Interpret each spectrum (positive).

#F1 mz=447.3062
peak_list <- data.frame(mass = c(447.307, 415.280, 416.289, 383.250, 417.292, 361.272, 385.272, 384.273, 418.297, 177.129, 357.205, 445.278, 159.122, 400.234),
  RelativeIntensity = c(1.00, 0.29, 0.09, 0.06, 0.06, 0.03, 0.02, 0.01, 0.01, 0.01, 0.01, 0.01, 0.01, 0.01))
Losses from the precursor: CH4O to 415.280. Tentative formulas, best first: C22H43N2O7+ (74% of fragment height). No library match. Retention time: 7.7 min.

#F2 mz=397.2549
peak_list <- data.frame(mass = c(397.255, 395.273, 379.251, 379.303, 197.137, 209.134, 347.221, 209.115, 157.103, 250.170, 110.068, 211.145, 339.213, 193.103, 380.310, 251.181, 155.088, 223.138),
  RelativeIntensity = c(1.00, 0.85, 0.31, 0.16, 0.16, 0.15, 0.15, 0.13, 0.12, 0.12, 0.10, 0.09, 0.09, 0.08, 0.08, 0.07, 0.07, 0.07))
Ion formula probably C20H38NaO6+. A better scan would help confirm this. Retention time: 5.5 min.

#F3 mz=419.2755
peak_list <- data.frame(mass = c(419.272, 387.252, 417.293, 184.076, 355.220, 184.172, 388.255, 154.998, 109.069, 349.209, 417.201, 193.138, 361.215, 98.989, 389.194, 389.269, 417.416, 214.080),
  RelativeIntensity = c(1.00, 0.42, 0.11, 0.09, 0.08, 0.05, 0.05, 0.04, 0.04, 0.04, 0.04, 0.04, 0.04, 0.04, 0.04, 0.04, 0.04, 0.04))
Ion formula C23H40NaO5+; adduct and structure open. A better scan would help confirm this. Retention time: 7.3 min.

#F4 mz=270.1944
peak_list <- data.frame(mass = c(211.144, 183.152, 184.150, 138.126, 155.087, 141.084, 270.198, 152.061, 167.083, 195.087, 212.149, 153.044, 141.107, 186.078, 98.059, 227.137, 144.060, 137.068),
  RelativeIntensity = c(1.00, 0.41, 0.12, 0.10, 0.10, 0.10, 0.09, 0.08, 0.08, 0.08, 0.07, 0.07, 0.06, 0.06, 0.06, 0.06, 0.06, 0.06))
Tentatively cyclo(L-Leu-Arg), CC(C)CC1NC(=O)C(CCCNC(=N)N)NC1=O or a related isomer (C12H23N5O2, [M+H]+). A better scan would help confirm this. Retention time: 0.7 min.
Peak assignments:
  211.144 C11H19N2O2+ (CH5N3 lost)
  138.126 C9H16N+
  98.059 C5H8NO+
Structure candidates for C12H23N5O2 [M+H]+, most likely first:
  cyclo(L-Leu-Arg), CC(C)CC1NC(=O)C(CCCNC(=N)N)NC1=O: 51%
  CCC(C)C1NC(=O)C(CCCNC(=N)N)NC1=O (in silico): 4%
  other: 45%

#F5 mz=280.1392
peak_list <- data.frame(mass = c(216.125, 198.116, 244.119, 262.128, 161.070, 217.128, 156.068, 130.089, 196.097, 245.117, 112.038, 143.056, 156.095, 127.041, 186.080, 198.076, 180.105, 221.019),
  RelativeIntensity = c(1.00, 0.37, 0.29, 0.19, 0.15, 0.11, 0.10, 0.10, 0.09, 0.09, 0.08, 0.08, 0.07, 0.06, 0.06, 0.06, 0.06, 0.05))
Ion formula probably C11H22NO7+. A better scan would help confirm this. Retention time: 0.3 min.

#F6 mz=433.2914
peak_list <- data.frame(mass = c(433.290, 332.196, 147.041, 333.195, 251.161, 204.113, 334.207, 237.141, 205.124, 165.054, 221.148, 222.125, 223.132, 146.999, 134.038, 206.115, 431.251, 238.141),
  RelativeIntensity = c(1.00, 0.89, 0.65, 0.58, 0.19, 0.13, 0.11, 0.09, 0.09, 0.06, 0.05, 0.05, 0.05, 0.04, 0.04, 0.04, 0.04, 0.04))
Ion formula probably C26H41O5+. This ion alone may not settle the call. Retention time: 7.7 min.

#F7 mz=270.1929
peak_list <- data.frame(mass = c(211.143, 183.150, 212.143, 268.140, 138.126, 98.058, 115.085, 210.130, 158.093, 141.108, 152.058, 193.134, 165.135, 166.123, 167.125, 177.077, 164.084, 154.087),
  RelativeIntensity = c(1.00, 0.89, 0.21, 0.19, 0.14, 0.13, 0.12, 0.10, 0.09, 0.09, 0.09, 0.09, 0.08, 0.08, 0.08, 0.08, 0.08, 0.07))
Tentatively cyclo(L-Leu-Arg), CC(C)CC1NC(=O)C(CCCNC(=N)N)NC1=O or a related isomer (C12H23N5O2, [M+H]+). Likely class: Carboxylic acids and derivatives. A better scan would help confirm this. Retention time: 0.8 min.
Peak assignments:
  211.143 C11H19N2O2+ (CH5N3 lost)
  193.134 C11H17N2O+ (CH7N3O lost)
  183.150 C10H19N2O+ (C2H5N3O lost)
  166.123 C10H16NO+
  165.135 C5H17N4O2+
  158.093 C6H12N3O2+
  154.087 C8H12NO2+
  138.126 C9H16N+
Structure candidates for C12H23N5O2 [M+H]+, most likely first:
  cyclo(L-Leu-Arg), CC(C)CC1NC(=O)C(CCCNC(=N)N)NC1=O: 57%
  CCC(C)C1NC(=O)C(CCCNC(=N)N)NC1=O (in silico): 5%
  other: 38%

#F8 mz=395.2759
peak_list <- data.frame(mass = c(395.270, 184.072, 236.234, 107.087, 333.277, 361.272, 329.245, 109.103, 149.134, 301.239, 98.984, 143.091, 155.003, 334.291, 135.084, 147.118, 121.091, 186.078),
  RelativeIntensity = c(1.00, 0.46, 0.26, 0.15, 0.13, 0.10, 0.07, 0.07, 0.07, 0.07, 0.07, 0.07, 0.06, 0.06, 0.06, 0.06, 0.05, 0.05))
Low-mass fragments fit 143.091 C5H11N4O+. No formula scored well. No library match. Retention time: 6.7 min.

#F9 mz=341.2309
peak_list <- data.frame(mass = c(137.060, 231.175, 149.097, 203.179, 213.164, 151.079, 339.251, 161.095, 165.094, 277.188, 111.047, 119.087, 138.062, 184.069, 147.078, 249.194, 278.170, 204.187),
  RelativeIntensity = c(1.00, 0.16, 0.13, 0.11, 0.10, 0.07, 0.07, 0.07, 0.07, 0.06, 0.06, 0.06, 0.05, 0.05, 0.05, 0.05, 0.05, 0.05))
Ion formula probably C19H33O5+. Retention time: 6.5 min.
Peak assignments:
  231.175 C16H23O+
  213.164 C16H21+
  203.179 C15H23+
  161.095 C11H13O+
  137.060 C8H9O2+
Structure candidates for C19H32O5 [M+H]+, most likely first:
  11-(4-hydroxy-3-methoxyphenyl)-7-methoxyundecane-1,9-diol, COc1cc(CCC(O)CC(CCCCCCO)OC)ccc1O: 8%
  1-(2-hydroxy-5-oxo-2H-furan-3-yl)tridecyl acetate, CCCCCCCCCCCCC(OC(C)=O)C1=CC(=O)OC1O: 3%
  other: 89%

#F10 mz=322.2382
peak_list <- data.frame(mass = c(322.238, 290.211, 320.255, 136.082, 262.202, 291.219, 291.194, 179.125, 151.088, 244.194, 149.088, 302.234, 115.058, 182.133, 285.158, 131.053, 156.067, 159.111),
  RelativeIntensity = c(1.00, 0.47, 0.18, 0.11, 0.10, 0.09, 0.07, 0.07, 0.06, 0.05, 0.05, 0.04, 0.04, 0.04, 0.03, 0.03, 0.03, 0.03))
Ion formula probably C19H32NO3+. A better scan would help confirm this. Retention time: 4.4 min.
Peak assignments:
  322.238 C19H32NO3+ precursor
  291.194 C18H27O3+ (CH5N lost)
  290.211 C18H28NO2+ (CH4O lost)

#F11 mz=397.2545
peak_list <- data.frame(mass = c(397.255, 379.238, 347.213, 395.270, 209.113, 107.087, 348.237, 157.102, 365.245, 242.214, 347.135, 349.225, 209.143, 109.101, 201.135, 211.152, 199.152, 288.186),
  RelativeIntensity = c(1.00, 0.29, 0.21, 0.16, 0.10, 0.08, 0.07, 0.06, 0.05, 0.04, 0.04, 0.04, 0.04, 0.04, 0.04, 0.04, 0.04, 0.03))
Ion formula probably C20H38NaO6+. A better scan would help confirm this. Retention time: 5.6 min.

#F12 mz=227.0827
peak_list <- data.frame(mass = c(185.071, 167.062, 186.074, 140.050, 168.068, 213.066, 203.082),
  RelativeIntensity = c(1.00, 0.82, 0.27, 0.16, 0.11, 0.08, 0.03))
Likely methyl 9H-pyrido[3,4-b]indole-3-carboxylate, COC(=O)c1cc2c(cn1)[nH]c1ccccc12 (C13H10N2O2, [M+H]+). Likely class: Indoles and derivatives. Retention time: 3.4 min.
Peak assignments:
  213.066 C12H9N2O2+ (CH2 lost)
  185.071 C11H9N2O+ (C2H2O lost)
  167.062 C11H7N2+ (C2H4O2 lost)
  140.050 C10H6N+ (C3H5NO2 lost)
Structure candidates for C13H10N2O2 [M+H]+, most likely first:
  methyl 9H-pyrido[3,4-b]indole-3-carboxylate, COC(=O)c1cc2c(cn1)[nH]c1ccccc12: 74%
  COC(=O)c1nccc2c1[nH]c1ccccc12: 8%
  other: 18%

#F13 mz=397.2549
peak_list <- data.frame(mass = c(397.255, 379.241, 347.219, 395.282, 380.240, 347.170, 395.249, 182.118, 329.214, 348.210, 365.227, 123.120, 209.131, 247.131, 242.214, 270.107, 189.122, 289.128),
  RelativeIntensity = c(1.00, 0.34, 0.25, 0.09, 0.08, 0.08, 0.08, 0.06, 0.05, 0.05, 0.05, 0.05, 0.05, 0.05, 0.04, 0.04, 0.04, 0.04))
Ion formula probably C20H38NaO6+. A better scan would help confirm this. Retention time: 5.6 min.

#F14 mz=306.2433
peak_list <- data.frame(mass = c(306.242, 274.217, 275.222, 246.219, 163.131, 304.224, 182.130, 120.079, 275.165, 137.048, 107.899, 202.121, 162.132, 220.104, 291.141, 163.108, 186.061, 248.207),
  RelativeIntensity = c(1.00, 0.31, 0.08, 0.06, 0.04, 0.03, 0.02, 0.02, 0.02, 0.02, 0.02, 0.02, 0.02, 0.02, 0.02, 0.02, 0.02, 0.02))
Ion formula C19H32NO2+; adduct and structure open. A better scan would help confirm this. Retention time: 4.5 min.
Peak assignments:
  306.242 C19H32NO2+ precursor
  274.217 C18H28NO+ (CH4O lost)
  246.219 C17H28N+ (C2H4O2 lost)

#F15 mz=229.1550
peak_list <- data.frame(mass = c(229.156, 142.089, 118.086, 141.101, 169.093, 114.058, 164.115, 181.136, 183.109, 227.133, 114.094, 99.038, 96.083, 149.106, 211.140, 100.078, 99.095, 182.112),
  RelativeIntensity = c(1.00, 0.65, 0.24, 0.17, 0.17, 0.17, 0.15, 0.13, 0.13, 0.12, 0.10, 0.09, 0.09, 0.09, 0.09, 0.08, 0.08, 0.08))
Ion formula C11H21N2O3+; adduct and structure open. A better scan would help confirm this. Retention time: 0.3 min.

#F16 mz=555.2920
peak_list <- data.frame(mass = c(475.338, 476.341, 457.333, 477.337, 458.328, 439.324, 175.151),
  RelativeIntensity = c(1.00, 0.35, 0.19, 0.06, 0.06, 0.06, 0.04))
Tentatively CC(CCCC(C)(O)COS(=O)(=O)O)C1CCC2C3C(O)CC4CC(O)CCC4(C)C3CC(O)C12C or a related isomer (C27H48O8S, [M+Na]+). A better scan would help confirm this. Retention time: 4.8 min.
Peak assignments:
  475.338 C27H48NaO5+ (SO3 lost)
  175.151 C10H23S+

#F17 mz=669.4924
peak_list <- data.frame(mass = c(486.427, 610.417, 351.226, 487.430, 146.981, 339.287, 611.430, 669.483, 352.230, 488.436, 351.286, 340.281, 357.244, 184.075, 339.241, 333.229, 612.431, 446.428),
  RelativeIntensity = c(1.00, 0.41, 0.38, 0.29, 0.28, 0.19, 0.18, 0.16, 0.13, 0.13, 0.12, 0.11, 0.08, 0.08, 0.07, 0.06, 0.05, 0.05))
C35H71N2NaO6P+; most likely C35H71N2O6P as [M+Na]+. No structure assigned. A better scan would help confirm this. Retention time: 7.4 min.
Peak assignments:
  610.417 C32H62NNaO6P+ (C3H9N lost)
  184.075 C12H10NO+

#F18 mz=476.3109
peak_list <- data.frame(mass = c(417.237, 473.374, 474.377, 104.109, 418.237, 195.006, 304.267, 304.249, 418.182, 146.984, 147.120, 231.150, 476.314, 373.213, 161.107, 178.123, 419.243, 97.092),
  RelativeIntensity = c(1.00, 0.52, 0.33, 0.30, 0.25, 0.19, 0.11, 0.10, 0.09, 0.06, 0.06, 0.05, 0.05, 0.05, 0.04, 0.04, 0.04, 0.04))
A weak lead: LPC O-14:0, C22H48NO6P, [M+Na]+. Much of the strong signal is not assigned to this ion. Retention time: 5.5 min.

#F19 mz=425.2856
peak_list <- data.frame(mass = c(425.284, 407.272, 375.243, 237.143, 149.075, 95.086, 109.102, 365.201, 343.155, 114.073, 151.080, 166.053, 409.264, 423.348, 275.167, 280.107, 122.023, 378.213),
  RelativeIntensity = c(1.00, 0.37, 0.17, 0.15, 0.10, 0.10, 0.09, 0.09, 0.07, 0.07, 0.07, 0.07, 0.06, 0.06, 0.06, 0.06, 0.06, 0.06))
Low-mass fragments fit 109.102 C8H13+, 95.086 C7H11+. Tentative formulas, best first: C23H41N2O3S+ (70% of fragment height). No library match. Retention time: 6.1 min.

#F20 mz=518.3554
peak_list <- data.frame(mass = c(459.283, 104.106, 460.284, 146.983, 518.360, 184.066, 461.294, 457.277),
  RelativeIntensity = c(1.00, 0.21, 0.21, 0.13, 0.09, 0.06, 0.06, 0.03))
A weak lead: LPC O-17:0, C25H54NO6P, [M+Na]+. Retention time: 6.2 min.
Peak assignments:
  518.360 C25H54NNaO6P+ precursor
  459.283 C22H45NaO6P+ (C3H9N lost)
  104.106 C5H14NO+

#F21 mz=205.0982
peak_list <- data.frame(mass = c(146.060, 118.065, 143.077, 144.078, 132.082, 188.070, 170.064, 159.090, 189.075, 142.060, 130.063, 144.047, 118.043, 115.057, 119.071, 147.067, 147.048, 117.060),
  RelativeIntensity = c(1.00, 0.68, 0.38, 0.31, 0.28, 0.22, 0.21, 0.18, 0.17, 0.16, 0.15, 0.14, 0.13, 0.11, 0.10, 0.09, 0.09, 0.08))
Likely Tryptophan, NC(Cc1c[nH]c2ccccc12)C(=O)O (C11H12N2O2, [M+H]+). A better scan would help confirm this. Retention time: 1.0 min.
Peak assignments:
  188.070 C11H10NO2+ (NH3 lost)
  159.090 C10H11N2+ tryptophan immonium
  146.060 C9H8NO+ (C2H5NO lost)
  132.082 C9H10N+ (C2H3NO2 lost)
  118.065 C8H8N+ (C3H5NO2 lost)
Structure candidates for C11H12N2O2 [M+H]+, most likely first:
  Tryptophan, NC(Cc1c[nH]c2ccccc12)C(=O)O: 79%
  other: 21%

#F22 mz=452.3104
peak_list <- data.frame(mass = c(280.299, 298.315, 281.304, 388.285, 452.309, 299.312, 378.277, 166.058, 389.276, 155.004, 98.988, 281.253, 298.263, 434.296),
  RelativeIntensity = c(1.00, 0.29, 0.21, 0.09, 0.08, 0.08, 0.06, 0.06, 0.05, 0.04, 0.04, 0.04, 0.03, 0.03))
Likely the lipid LPE O-17:1 (C22H46NO6P, [M+H]+). Retention time: 6.2 min.
Peak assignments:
  452.309 C22H47NO6P+ precursor
  378.277 C19H41NO4P+ (C3H6O2 lost)
  280.299 C19H38N+

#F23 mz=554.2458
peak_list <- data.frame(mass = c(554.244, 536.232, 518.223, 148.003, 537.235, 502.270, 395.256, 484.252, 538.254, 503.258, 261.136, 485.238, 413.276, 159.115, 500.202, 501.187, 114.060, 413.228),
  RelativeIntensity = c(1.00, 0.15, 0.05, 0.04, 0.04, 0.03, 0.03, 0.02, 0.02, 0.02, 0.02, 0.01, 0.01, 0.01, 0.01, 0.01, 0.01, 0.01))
Ion formula probably C29H36N3O8+. A better scan would help confirm this. Retention time: 4.3 min.

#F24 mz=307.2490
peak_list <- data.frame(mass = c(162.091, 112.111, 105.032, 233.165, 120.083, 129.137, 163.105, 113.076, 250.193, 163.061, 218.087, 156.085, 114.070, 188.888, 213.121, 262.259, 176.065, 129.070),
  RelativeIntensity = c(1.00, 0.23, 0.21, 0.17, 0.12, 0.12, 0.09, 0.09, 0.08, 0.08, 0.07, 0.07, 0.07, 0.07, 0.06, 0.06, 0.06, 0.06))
C17H31N4O+; most likely C17H30N4O as [M+H]+. No structure assigned. Retention time: 2.7 min.
Peak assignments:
  250.193 C14H24N3O+ (C3H7N lost)
  233.165 C14H21N2O+ (C3H10N2 lost)
  162.091 C10H12NO+
  129.137 C7H17N2+
  129.070 C10H9+
  112.111 C7H14N+
Structure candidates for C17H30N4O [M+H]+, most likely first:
  N-[3-[4-(3-aminopropylamino)butylamino]propyl]benzamide, NCCCNCCCCNCCCNC(=O)c1ccccc1 (in silico): 21%
  other: 79%

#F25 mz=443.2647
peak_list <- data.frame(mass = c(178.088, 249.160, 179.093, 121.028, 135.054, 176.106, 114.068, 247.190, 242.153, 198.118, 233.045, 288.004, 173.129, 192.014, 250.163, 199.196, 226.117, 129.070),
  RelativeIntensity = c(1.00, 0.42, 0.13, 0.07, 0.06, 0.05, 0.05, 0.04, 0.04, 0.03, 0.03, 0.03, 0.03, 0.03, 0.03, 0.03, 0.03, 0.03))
C24H35N4O4+; most likely C24H34N4O4 as [M+H]+. No structure assigned. Retention time: 1.1 min.

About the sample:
Source given for the study: animalia
MS platform: maXis
Preparation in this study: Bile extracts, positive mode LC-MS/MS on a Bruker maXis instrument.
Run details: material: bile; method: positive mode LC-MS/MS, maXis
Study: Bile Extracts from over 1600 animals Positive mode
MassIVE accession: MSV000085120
